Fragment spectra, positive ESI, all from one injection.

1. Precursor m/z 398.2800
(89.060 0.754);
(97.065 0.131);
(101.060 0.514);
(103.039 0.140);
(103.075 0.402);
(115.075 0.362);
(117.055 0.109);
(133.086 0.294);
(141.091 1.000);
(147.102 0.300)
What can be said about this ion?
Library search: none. No confident formula. By mass alone: 147.102 C7H15O3+, 141.091 C8H13O2+, 133.086 C6H13O3+, 117.055 C5H9O3+, 115.075 C6H11O2+, 103.075 C5H11O2+, 103.039 C4H7O3+, 101.060 C5H9O2+, 97.065 C6H9O+, 89.060 C4H9O2+. It comes off at 318 s.

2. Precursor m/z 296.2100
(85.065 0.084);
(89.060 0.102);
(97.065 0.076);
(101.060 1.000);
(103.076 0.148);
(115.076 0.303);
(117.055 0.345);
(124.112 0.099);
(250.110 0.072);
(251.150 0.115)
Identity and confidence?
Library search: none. No confident formula. By mass alone: 124.112 C8H14N+, 103.076 C5H11O2+, 89.060 C4H9O2+, 85.065 C5H9O+. It comes off at 245 s.

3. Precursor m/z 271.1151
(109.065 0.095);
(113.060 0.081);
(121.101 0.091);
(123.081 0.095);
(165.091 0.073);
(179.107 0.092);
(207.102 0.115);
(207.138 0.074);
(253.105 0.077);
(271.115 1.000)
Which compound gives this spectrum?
Composition C11H20NaO6+; not identified further. This ion alone may not settle the call. It comes off at 288 s.
Peaks: 109.065 C7H9O+; 113.060 C6H9O2+; 121.101 C9H13+; 123.081 C8H11O+; 165.091 C10H13O2+; 179.107 C11H15O2+ (loss of H5NaO4); 253.105 C11H18NaO5+ (loss of H2O); 271.115 C11H20NaO6+ (precursor)

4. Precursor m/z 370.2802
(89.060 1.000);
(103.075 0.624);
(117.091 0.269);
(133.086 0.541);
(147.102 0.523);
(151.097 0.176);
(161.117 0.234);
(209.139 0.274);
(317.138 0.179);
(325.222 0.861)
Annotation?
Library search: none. No confident formula. Neutral losses: C2H7N to 325.222. By mass alone: 161.117 C8H17O3+, 151.097 C6H15O4+, 147.102 C7H15O3+, 133.086 C6H13O3+, 117.091 C6H13O2+, 103.075 C5H11O2+, 89.060 C4H9O2+. It comes off at 270 s.

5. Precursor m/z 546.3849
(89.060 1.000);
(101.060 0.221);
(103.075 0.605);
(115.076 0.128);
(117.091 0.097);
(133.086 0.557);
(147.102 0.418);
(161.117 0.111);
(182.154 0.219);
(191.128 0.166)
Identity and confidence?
Tentative composition C25H56NO11+. It comes off at 370 s.
Peaks: 89.060 C4H9O2+; 101.060 C5H9O2+; 103.075 C5H11O2+; 115.076 C6H11O2+; 117.091 C6H13O2+; 133.086 C6H13O3+; 147.102 C7H15O3+; 161.117 C8H17O3+; 182.154 C11H20NO+; 191.128 C9H19O4+

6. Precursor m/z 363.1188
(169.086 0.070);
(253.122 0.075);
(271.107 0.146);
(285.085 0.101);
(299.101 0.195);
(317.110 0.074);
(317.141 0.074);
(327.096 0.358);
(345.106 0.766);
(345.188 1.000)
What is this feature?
Composition C17H19N2O7+; not identified further. This scan alone may not settle the call. It comes off at 257 s.

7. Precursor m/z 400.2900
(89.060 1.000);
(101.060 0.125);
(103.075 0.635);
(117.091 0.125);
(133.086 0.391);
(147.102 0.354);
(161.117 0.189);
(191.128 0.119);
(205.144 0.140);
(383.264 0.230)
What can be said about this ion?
C18H42NO8+; most likely C18H38O8 as [M+NH4]+. No structure assigned. Class: Organooxygen compounds. It comes off at 310 s.
Peaks: 89.060 C4H9O2+; 101.060 C5H9O2+; 103.075 C5H11O2+; 117.091 C6H13O2+; 133.086 C6H13O3+; 147.102 C7H15O3+; 161.117 C8H17O3+; 191.128 C9H19O4+; 205.144 C10H21O4+; 383.264 C18H39O8+ (loss of NH3)

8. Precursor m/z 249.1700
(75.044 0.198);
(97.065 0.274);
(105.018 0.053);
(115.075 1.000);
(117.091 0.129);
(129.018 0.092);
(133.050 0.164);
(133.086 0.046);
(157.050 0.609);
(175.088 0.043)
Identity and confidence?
C12H25O5+; most likely C12H24O5 as [M+H]+. No structure assigned. It comes off at 269 s.
Peaks: 75.044 C3H7O2+; 97.065 C6H9O+; 105.018 C3H5O4+; 115.075 C6H11O2+; 117.091 C6H13O2+; 133.050 C5H9O4+; 133.086 C6H13O3+

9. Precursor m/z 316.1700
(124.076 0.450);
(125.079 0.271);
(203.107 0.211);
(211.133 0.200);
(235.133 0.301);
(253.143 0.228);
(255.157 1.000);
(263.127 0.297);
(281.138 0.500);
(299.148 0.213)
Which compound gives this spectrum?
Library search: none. No confident formula. By mass alone: 124.076 C7H10NO+. It comes off at 295 s.

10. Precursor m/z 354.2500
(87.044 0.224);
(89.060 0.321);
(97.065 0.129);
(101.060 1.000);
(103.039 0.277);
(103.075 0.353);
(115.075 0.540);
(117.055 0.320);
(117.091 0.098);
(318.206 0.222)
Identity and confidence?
C16H36NO7+; most likely C16H32O7 as [M+NH4]+. No structure assigned. It comes off at 300 s.
Peaks: 87.044 C4H7O2+; 89.060 C4H9O2+; 97.065 C6H9O+; 101.060 C5H9O2+; 103.039 C4H7O3+; 103.075 C5H11O2+; 115.075 C6H11O2+; 117.055 C5H9O3+; 117.091 C6H13O2+

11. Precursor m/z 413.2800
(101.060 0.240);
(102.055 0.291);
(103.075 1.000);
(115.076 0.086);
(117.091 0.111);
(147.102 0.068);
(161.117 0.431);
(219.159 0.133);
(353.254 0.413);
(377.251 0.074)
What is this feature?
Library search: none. No confident formula. By mass alone: 161.117 C8H17O3+, 147.102 C7H15O3+, 117.091 C6H13O2+, 115.076 C6H11O2+, 103.075 C5H11O2+, 102.055 C4H8NO2+, 101.060 C5H9O2+. It comes off at 355 s.

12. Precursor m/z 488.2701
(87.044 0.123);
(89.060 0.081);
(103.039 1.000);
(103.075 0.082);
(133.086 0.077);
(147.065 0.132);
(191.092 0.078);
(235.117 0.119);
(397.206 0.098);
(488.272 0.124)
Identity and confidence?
C20H42NO12+; most likely C20H38O12 as [M+NH4]+. No structure assigned. Class: Carboxylic acids and derivatives. It comes off at 239 s.
Candidates for C20H38O12 [M+NH4]+, with the chance of each: 15% CCOC(=O)COCCOCCOCCOCCOCCOCCOCCOCC(=O)O (in silico); 13% COC(=O)CCOCCOCCOCCOCCOCCOCCOCCOCC(=O)O; 4% COC(=O)COCCOCCOCCOCCOCCOCCOCCOCC(=O)OC; 3% CC(=O)OCCOCCOCCOCCOCCOCCOCCOCCOCC(=O)O; 65% other
Peaks: 87.044 C4H7O2+; 89.060 C4H9O2+; 103.039 C4H7O3+; 103.075 C5H11O2+; 133.086 C6H13O3+; 147.065 C6H11O4+; 191.092 C8H15O5+; 235.117 C10H19O6+; 397.206 C17H33O10+ (loss of C3H9NO2); 488.272 C20H42NO12+ (precursor)

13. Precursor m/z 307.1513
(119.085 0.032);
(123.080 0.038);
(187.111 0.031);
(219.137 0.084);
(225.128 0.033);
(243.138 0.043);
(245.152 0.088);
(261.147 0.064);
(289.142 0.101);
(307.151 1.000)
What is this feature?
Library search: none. No confident formula. Neutral losses: H2O to 289.142. By mass alone: 123.080 C8H11O+, 119.085 C9H11+. It comes off at 357 s.

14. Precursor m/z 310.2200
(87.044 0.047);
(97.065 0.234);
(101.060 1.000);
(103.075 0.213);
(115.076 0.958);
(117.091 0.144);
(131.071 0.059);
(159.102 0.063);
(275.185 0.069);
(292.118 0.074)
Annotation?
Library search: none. No confident formula. By mass alone: 103.075 C5H11O2+, 101.060 C5H9O2+, 97.065 C6H9O+. It comes off at 283 s.

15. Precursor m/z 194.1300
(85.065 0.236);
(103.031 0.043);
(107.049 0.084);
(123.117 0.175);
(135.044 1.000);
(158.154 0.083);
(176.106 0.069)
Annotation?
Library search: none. No confident formula. By mass alone: 158.154 C9H20NO+, 123.117 C9H15+, 107.049 C7H7O+, 85.065 C5H9O+. It comes off at 229 s.

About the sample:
Species: Pseudo-nitzschia subpacifica
Instrument: Q-Exactive
Material: culture dissolved organic matter
Extract: unfiltered
Project: Pseudonitzschia Metabolomes
Repository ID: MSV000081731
